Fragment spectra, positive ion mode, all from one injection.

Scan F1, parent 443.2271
strong (>30%): 114.1024 [C5H12N3+] 156.0760 [C6H10N3O2+] 225.0914 [C15H13O2+] 285.1124 [C17H17O4+] 443.2281 [C23H31N4O5+ precursor]
medium (5-30%): 108.0431 187.1436 [C9H19N2O2+] 199.1814 253.0834 [C14H11N3O2+•] 267.1016 [C17H15O3+]
ID: Tentative composition C23H31N4O5+. This scan alone may not settle the call. RT = 3.4 min

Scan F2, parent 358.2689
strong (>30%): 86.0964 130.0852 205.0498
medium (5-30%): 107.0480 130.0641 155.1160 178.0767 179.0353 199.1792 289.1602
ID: Tentative composition C18H36N3O4+. This scan alone may not settle the call. RT = 3.4 min

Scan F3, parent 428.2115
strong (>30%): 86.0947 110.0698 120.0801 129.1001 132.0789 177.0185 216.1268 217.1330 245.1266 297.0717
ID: By mass alone: 120.0801 C8H10N+. RT = 3.4 min

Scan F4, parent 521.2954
strong (>30%): 116.0695 [C5H10NO2+] 118.0852 [C5H12NO2+] 211.1445 [C11H19N2O2+] 231.1696 [C11H23N2O3+] 259.1645 [C12H23N2O4+] 263.1390 [C14H19N2O3+]
medium (5-30%): 100.0759 [C5H10NO+] 120.0806 [C8H10N+] 232.1747 264.1427
ID: Tentative composition C26H41N4O7+. RT = 3.4 min

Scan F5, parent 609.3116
strong (>30%): 116.0692 206.1017 [C8H16NO5+] 221.1278 [C12H17N2O2+] 263.1393 [C14H19N2O3+] 264.1411 265.1536 [C14H21N2O3+] 283.1628 293.1507 [C18H19N3O+•] 319.1867 [C14H27N2O6+]
medium (5-30%): 188.0915 [C8H14NO4+]
ID: C29H45N4O10+; most likely C29H44N4O10 as [M+H]+. No structure assigned. Class: Carboxylic acids and derivatives. RT = 3.4 min

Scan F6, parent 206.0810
strong (>30%): 128.0491 [C9H6N+ loss of C2H6O3] 146.0603 [C9H8NO+ loss of C2H4O2]
medium (5-30%): 118.0653 [C8H8N+ loss of C3H4O3] 129.0528 132.0452 133.0452 147.0624
weak (<5%): 107.0821 125.0952 158.0969
ID: C11H12NO3+; most likely C11H11NO3 as [M+H]+. No structure assigned. RT = 3.5 min

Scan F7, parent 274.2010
strong (>30%): 102.0555 [C4H8NO2+] 116.0693 [C5H10NO2+] 214.1795 [C12H24NO2+ loss of C2H4O2]
medium (5-30%): 93.0699 [C7H9+] 95.0868 110.0616 146.0624 147.1148 171.1004 [C9H15O3+] 274.2011 [C14H28NO4+ precursor]
ID: C14H28NO4+; most likely C14H27NO4 as [M+H]+. No structure assigned. RT = 3.5 min.
Candidates for C14H27NO4 [M+H]+, with the chance of each: 3-[2-carboxyethyl(2-ethylhexyl)amino]propanoic acid, CCCCC(CC)CN(CCC(=O)O)CCC(=O)O 0.06 | 3-[2-carboxyethyl(octyl)amino]propanoic acid, CCCCCCCCN(CCC(=O)O)CCC(=O)O 0.05 | not listed 0.89

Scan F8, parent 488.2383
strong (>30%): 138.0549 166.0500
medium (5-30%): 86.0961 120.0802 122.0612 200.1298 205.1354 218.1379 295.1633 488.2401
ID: By mass alone: 138.0549 C7H8NO2+, 120.0802 C8H10N+, 86.0961 C5H12N+. RT = 3.5 min

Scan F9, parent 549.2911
strong (>30%): 146.0811 [C6H12NO3+] 259.1645 [C12H23N2O4+] 263.1380 [C14H19N2O3+]
medium (5-30%): 100.0756 [C5H10NO+] 116.0706 [C5H10NO2+] 120.0801 [C8H10N+] 239.1738 [C13H23N2O2+] 260.1676 264.1414 287.1592 [C13H23N2O5+]
ID: Tentative composition C27H41N4O8+. RT = 3.5 min

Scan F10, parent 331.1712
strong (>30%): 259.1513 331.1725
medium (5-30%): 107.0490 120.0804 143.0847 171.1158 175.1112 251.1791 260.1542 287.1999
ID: By mass alone: 171.1158 C13H15+, 143.0847 C11H11+, 120.0804 C8H10N+, 107.0490 C7H7O+. Ranked ion formulas (unconfirmed): C20H27O2S+, score 0.19. RT = 3.6 min

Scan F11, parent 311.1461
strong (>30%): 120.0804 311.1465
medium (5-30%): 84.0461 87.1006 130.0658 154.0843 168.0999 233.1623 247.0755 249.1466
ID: Tentative composition C12H19N6O4+. The call may need more than this one scan. RT = 3.6 min

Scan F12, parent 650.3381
strong (>30%): 247.1284 [C10H19N2O5+] 250.1282 263.1377 [C14H19N2O3+] 360.2132
medium (5-30%): 100.0750 [C5H10NO+] 120.0795 [C8H10N+] 213.1590 [C11H21N2O2+] 274.1399 [C11H20N3O5+] 363.2110 388.2088
ID: C31H48N5O10+; most likely C31H47N5O10 as [M+H]+. No structure assigned. RT = 3.6 min

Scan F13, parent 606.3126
strong (>30%): 116.0682 120.0801 [C8H10N+] 187.1440 [C9H19N2O2+] 213.0905 [C14H13O2+] 215.1390 [C10H19N2O3+] 230.1157 233.1646 [C14H21N2O+] 263.1402 [C17H17N3+•] 308.1646 [C20H22NO2+] 411.2548 [C27H31N4+]
ID: Tentative composition C29H44N5O9+. RT = 3.6 min

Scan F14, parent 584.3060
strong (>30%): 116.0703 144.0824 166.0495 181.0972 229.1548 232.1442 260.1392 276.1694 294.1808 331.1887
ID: By mass alone: 116.0703 C5H10NO2+. RT = 3.6 min

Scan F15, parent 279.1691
strong (>30%): 120.0805 [C8H10N+] 191.0851
medium (5-30%): 91.0535 [C7H7+] 103.0542 [C8H7+] 105.0690 [C8H9+] 110.0961 [C7H12N+] 117.0687 [C9H9+] 178.0786 192.0898 233.1312
ID: C15H23N2O3+; most likely C15H22N2O3 as [M+H]+. No structure assigned. RT = 3.7 min

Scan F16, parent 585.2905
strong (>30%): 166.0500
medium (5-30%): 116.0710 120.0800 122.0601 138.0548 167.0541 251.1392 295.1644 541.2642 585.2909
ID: By mass alone: 138.0548 C7H8NO2+, 122.0601 C7H8NO+, 120.0800 C8H10N+, 116.0710 C5H10NO2+. Ranked ion formulas (unconfirmed): C30H41N4O8+, score 0.09. RT = 3.7 min

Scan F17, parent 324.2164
strong (>30%): 91.0555 105.0698 [C8H9+] 119.0841 131.0864 133.1009 [C10H13+] 147.1171 [C11H15+]
medium (5-30%): 86.0954 [C5H12N+] 110.0691 149.0953 [C10H13O+] 151.1113 [C10H15O+]
ID: C18H30NO4+; most likely C18H29NO4 as [M+H]+. No structure assigned. RT = 3.7 min.
Candidates for C18H29NO4 [M+H]+, with the chance of each: JA-L-Ile, CCC=CCC1C(=O)CCC1CC(=O)NC(C(=O)O)C(C)CC 0.30 | CCC=CCC1C(=O)CCC1CC(=O)NC(CC(C)C)C(=O)O 0.19 | CCC=CCC1C(=O)CCC1CC(=O)NC(C(=O)OC)C(C)C 0.04 | not listed 0.47

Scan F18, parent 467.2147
strong (>30%): 467.2146 [C24H32N2NaO6+ precursor]
medium (5-30%): 110.0702 156.0766 408.1058
weak (<5%): 107.0467 [C5H8NaO+] 120.0791 165.0185 [C8H5O4+] 244.0939 [C12H15NNaO3+] 258.1148 452.1862
ID: Tentative composition C24H32N2NaO6+. This ion alone may not settle the call. RT = 3.7 min

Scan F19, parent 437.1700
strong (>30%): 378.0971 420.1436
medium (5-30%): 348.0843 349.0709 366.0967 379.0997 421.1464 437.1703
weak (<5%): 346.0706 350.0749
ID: Neutral losses: NH3 to 420.1436, C3H9N to 378.0971. Ranked ion formulas (unconfirmed): C24H25N2O6+, score 0.87; C16H29N4O8S+, score 0.11. If C24H25N2O6+: fragment formulas: 420.1436 C24H22NO6+, 378.0971 C21H16NO6+, 366.0967 C20H16NO6+, 349.0709 C20H13O6+, 348.0843 C20H14NO5+. RT = 3.8 min

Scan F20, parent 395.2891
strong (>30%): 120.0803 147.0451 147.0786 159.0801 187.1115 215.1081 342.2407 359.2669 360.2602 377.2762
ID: Tentative composition C22H39N2O4+. This scan alone may not settle the call. RT = 3.8 min

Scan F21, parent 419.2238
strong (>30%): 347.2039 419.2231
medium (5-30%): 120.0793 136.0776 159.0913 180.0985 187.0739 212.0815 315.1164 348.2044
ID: By mass alone: 159.0913 C10H11N2+. RT = 3.8 min

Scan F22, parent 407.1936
strong (>30%): 407.1934 [C22H28N2NaO4+ precursor]
medium (5-30%): 169.1342 213.1606 361.1527 [C20H22N2NaO3+ loss of C2H6O]
weak (<5%): 112.1116 [C7H14N+] 120.0801 [C8H10N+] 173.0499 231.0928 249.1010 [C16H13N2O+] 307.1438 [C19H19N2O2+]
ID: Tentative composition C22H28N2NaO4+. This scan alone may not settle the call. RT = 3.8 min

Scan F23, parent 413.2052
strong (>30%): 145.0284 [C9H5O2+] 177.0541 [C10H9O3+]
medium (5-30%): 117.0344 147.0433 [C9H7O2+] 149.0582 165.0187 [C8H5O4+] 178.0575 220.1335 [C13H18NO2+] 237.1580 [C13H21N2O2+] 411.2319
ID: C23H29N2O5+; most likely C23H28N2O5 as [M+H]+. No structure assigned. Class: Cinnamic acids and derivatives. RT = 3.9 min.
Candidates for C23H28N2O5 [M+H]+, with the chance of each: COc1cc(C=CC(=O)NCCCCNC(=O)CCc2ccc(O)cc2)ccc1O (in silico) 0.11 | not listed 0.89

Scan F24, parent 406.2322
strong (>30%): 169.1324 [C9H17N2O+] 213.1588 [C11H21N2O2+]
medium (5-30%): 100.0747 [C5H10NO+] 109.0989 112.1120 [C7H14N+] 126.1272 [C8H16N+] 142.1210 159.1153 214.1611 353.2427
ID: Tentative composition C21H32N3O5+. RT = 3.9 min

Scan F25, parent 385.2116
strong (>30%): 147.0432 [C9H7O2+] 149.0600 [C9H9O2+] 220.1327 [C13H18NO2+] 237.1597 [C13H21N2O2+]
medium (5-30%): 107.0480 [C7H7O+] 119.0514 121.0639 [C8H9O+] 221.1341 279.1500 383.2053
ID: Tentative composition C22H29N2O4+. RT = 3.9 min

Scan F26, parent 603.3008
strong (>30%): 120.0803 [C8H10N+] 182.0812 [C9H12NO3+] 200.0924 263.1386 [C14H19N2O3+] 295.1654 [C15H23N2O4+] 323.1609 [C16H23N2O5+]
medium (5-30%): 210.0793 263.1007 [C13H15N2O4+] 296.1665 313.1739 [C15H25N2O5+]
ID: C30H43N4O9+; most likely C30H42N4O9 as [M+H]+. No structure assigned. This scan alone may not settle the call. RT = 4.0 min

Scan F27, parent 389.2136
strong (>30%): 317.1933 389.2136 [C17H34NaO8+ precursor]
medium (5-30%): 279.0657 287.0305 318.1975 319.0585 323.0904 351.0857
weak (<5%): 107.0472 [C5H8NaO+] 276.0448
ID: C17H34NaO8+; most likely C17H34O8 as [M+Na]+. No structure assigned. RT = 4.0 min.
Candidates for C17H34O8 [M+Na]+, with the chance of each: CCCCOCCOCCOCCOCCOCCOCCC(=O)O 0.28 | not listed 0.72

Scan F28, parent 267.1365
strong (>30%): 107.0486 [C7H7O+] 133.0651 [C9H9O+]
medium (5-30%): 105.0701 [C8H9+] 108.0509 115.0524 121.0642 [C8H9O+] 129.0690 [C10H9+] 145.0650 [C10H9O+] 147.0802 [C10H11O+] 159.0798 [C11H11O+]
ID: C18H19O2+; most likely C18H18O2 as [M+H]+. No structure assigned. RT = 4.0 min.
Candidates for C18H18O2 [M+H]+, with the chance of each: 4b,5,6,10b,11,12-hexahydrochrysene-2,8-diol, Oc1ccc2c(c1)CCC1c3ccc(O)cc3CCC21 0.08 | Oc1ccc2c(c1)CCC1(C2)Cc2ccc(O)cc2C1 0.05 | Oc1ccc2c(c1)CC1(CC2)Cc2ccc(O)cc2C1 0.04 | not listed 0.83

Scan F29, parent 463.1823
strong (>30%): 187.1438 [C9H19N2O2+] 463.1806 [C24H28N2NaO6+ precursor]
medium (5-30%): 104.0523 106.0725 144.0813 [C10H10N+] 156.0761 180.1002 192.0997 [C9H15NNaO2+] 448.1574 [C23H25N2NaO6+•] 461.2965
ID: Tentatively Diferuloyl putrescine, COc1cc(C=CC(=O)NCCCCNC(=O)C=Cc2ccc(O)c(OC)c2)ccc1O (C24H28N2O6, [M+Na]+). This ion alone may not settle the call. RT = 4.0 min

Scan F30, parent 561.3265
strong (>30%): 192.1019 [C11H14NO2+] 305.1852 [C17H25N2O3+]
medium (5-30%): 116.0703 [C5H10NO2+] 120.0802 [C8H10N+] 146.0965 [C10H12N+] 160.0959 [C7H14NO3+] 193.1059 229.1534 [C11H21N2O3+] 293.1333 [C11H21N2O7+] 333.1791 [C18H25N2O4+]
ID: C29H45N4O7+; most likely C29H44N4O7 as [M+H]+. No structure assigned. RT = 4.0 min

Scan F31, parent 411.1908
strong (>30%): 145.0283 [C9H5O2+] 147.0439 [C9H7O2+ coumaroyl acylium] 177.0548 [C10H9O3+ feruloyl acylium]
medium (5-30%): 117.0333 [C8H5O+] 119.0485 [C8H7O+ from *C=Cc1ccc(O)cc1] 146.0320 149.0591 [C9H9O2+] 178.0576 235.1443 [C13H19N2O2+ from *NCCCCNC(=O)C=Cc1ccc(O)cc1] 265.1538 [C14H21N2O3+]
ID: Likely COc1cc(C=CC(=O)NCCCCNC(=O)C=Cc2ccc(O)cc2)ccc1O (C23H26N2O5, [M+H]+). RT = 4.0 min.
Candidates for C23H26N2O5 [M+H]+, with the chance of each: COc1cc(C=CC(=O)NCCCCNC(=O)C=Cc2ccc(O)cc2)ccc1O 0.72 | Coumaroyl feruloylputrescine, COc1cc(C=CC(=O)N(CCCCN)C(=O)C=Cc2ccc(O)cc2)ccc1O 0.04 | not listed 0.24

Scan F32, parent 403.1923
strong (>30%): 331.1720 [C14H28NaO7+ loss of C3H4O2] 403.1924 [C17H32NaO9+ precursor]
medium (5-30%): 107.0850 [C8H11+] 119.0857 [C9H11+] 157.0960 273.1671 [C12H26NaO5+] 332.1753 345.1874 [C15H30NaO7+ loss of C2H2O2] 348.2915 401.2498
ID: C17H32NaO9+; most likely C17H32O9 as [M+Na]+. No structure assigned. This scan alone may not settle the call. RT = 4.1 min.
Candidates for C17H32O9 [M+Na]+, with the chance of each: C=CCOCCOCCOCCOCCOCCOCCOCC(=O)O 0.17 | C=COCCOCCOCCOCCOCCOCCOCCC(=O)O 0.11 | C=CC(=O)OCCOCCOCCOCCOCCOCCOCCO 0.03 | not listed 0.69

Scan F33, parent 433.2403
strong (>30%): 361.2185 [C16H34NaO7+ loss of C3H4O2] 433.2394 [C19H38NaO9+ precursor]
medium (5-30%): 110.0713 137.0586 [C8H9O2+] 161.1320 [C12H17+] 362.2200 375.2349
weak (<5%): 128.0692 180.1044 353.2415
ID: Tentative composition C19H38NaO9+. This scan alone may not settle the call. RT = 4.1 min.
Candidates for C19H38O9 [M+Na]+, with the chance of each: CCCCOCCOCCOCCOCCOCCOCCOCCC(=O)O 0.16 | not listed 0.84

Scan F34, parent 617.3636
strong (>30%): 196.1438 [C10H18N3O+] 214.1553 [C10H20N3O2+] 242.1495 [C11H20N3O3+] 263.1379 [C14H19N2O3+] 355.2310 477.9878 540.0043 558.0149
medium (5-30%): 224.1368 415.9702
ID: C31H49N6O7+; most likely C31H48N6O7 as [M+H]+. No structure assigned. RT = 4.1 min

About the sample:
Organism: Mus musculus
Acquired on: maXis
Study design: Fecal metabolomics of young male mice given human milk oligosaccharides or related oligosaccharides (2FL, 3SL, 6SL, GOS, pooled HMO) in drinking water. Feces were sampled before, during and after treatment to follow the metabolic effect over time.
Time: day of treatment: d7
Treatment stage: Treatment
Method: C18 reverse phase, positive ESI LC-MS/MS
Treatment: GOS in drinking water
Material: feces
Repository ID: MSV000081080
